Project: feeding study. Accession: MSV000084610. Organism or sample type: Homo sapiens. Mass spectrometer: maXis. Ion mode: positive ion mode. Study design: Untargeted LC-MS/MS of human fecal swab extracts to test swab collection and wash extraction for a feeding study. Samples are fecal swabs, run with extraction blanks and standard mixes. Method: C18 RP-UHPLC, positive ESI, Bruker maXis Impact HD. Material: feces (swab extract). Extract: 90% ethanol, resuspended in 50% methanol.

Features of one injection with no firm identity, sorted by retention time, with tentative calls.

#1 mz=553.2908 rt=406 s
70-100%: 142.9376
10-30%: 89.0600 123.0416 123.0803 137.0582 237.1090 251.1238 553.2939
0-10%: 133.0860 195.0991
Small ions: 89.0600 C4H9O2+. No confident formula. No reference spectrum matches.

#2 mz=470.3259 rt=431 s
70-100%: 85.0284 [C4H5O2+] 470.3272 [C29H44NO4+ (precursor)]
10-30%: 91.0545 [C7H7+] 95.0847 [C7H11+] 109.1023 [C8H13+] 123.0800 [C8H11O+] 131.0854 [C10H11+] 157.0988 175.1472 [C13H19+] 209.0774
A weak lead: CAR 22:7, C29H43NO4, [M+H]+. A better scan would help confirm this.

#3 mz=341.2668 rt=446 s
70-100%: 341.2666 [C20H37O4+ (precursor)]
10-30%: 163.0759 [C10H11O2+] 209.0790
0-10%: 105.0343 [C7H5O+] 109.1021 [C8H13+] 123.0819 [C8H11O+] 135.1170 [C10H15+] 139.0769 [C8H11O2+] 181.0838 [C10H13O3+] 183.0628
Best ion formula, uncertain: C20H37O4+. A better scan would help confirm this.

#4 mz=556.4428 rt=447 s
70-100%: 133.0862 [C6H13O3+]
30-70%: 89.0598 [C4H9O2+] 123.0410 144.0661 177.1144 209.0805 [C11H13O4+]
10-30%: 181.0836 237.1124 [C13H17O4+] 295.1484 539.4189 [C28H59O9+ (NH3 lost)]
Best ion formula, uncertain: C28H62NO9+.

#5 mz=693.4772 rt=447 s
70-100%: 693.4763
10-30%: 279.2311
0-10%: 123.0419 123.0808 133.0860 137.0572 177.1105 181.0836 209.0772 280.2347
No confident formula. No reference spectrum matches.

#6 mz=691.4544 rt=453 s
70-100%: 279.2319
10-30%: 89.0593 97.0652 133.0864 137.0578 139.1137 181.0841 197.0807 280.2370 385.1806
Small ions: 89.0593 C4H9O2+. No confident formula. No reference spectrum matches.

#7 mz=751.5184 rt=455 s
70-100%: 751.5185 [C37H76NaO13+ (precursor)]
0-10%: 97.0643 [C6H9O+] 123.0414 133.0840 137.0562 137.0965 [C9H13O+] 181.0845 223.0949 235.1319 749.5010
Best ion formula, uncertain: C37H76NaO13+. This ion alone may not settle the call.

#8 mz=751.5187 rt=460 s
70-100%: 751.5186 [C37H76NaO13+ (precursor)]
0-10%: 123.0415 123.0805 [C8H11O+] 133.0871 [C6H13O3+] 177.1136 [C8H17O4+] 197.0764 209.0795
Best ion formula, uncertain: C37H76NaO13+. This ion alone may not settle the call.

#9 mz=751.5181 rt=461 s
70-100%: 751.5181 [C37H76NaO13+ (precursor)]
0-10%: 123.0410 133.0856 [C6H13O3+] 177.1125 [C8H17O4+]
Best ion formula, uncertain: C37H76NaO13+. This ion alone may not settle the call.

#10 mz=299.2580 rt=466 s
70-100%: 81.0703 [C6H9+] 95.0861 [C7H11+] 141.1273 [C9H17O+]
30-70%: 71.0863 [C5H11+] 107.0857 [C8H11+] 109.1015 [C8H13+] 123.1165 [C9H15+] 133.1013 [C10H13+]
10-30%: 83.0860 [C6H11+] 119.0856 [C9H11+]
Tentatively 10-Oxooctadecanoic acid, CCCCCCCCC(=O)CCCCCCCCC(=O)O (C18H34O3, [M+H]+).
Possible structures for C18H34O3 [M+H]+ (probability): 10-Oxooctadecanoic acid, CCCCCCCCC(=O)CCCCCCCCC(=O)O, p=0.65; other, p=0.35

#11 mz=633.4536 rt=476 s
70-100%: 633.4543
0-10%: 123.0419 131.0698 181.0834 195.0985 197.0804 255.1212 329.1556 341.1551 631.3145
No confident formula. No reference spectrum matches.

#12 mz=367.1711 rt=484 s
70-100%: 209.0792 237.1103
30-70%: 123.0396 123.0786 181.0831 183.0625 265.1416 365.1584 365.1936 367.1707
Best ion formula, uncertain: C19H23N6S+. A better scan would help confirm this.

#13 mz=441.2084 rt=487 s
70-100%: 123.0417 [C5H8NaO2+]
30-70%: 99.0436 [C5H7O2+] 109.1011 [C8H13+] 119.0840 123.0817 [C8H11O+] 137.0562 [C6H10NaO2+] 193.0847 209.0759 [C9H14NaO4+] 237.1084 [C11H18NaO4+] 439.2258
C20H34NaO9+; most likely C20H34O9 as [M+Na]+. No structure assigned. A better scan would help confirm this.

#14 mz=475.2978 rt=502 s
70-100%: 251.0476 307.1101 [C16H20O4P+] 363.1728 [C20H28O4P+]
10-30%: 123.0408 123.0796 [C8H11O+] 252.0513 308.1129 364.1731
0-10%: 255.1209 472.3704
Tentatively bis(2,4-ditert-butylphenyl) hydrogen phosphate, CC(C)(C)c1ccc(OP(=O)(O)Oc2ccc(C(C)(C)C)cc2C(C)(C)C)c(C(C)(C)C)c1 (C28H43O4P, [M+H]+). Class: Organic phosphoric acids and derivatives.
Possible structures for C28H43O4P [M+H]+ (probability): bis(2,4-ditert-butylphenyl) hydrogen phosphate, CC(C)(C)c1ccc(OP(=O)(O)Oc2ccc(C(C)(C)C)cc2C(C)(C)C)c(C(C)(C)C)c1, p=0.68; other, p=0.32

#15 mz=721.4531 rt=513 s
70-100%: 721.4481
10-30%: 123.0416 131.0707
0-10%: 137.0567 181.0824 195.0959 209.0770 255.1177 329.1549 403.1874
No confident formula. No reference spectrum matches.
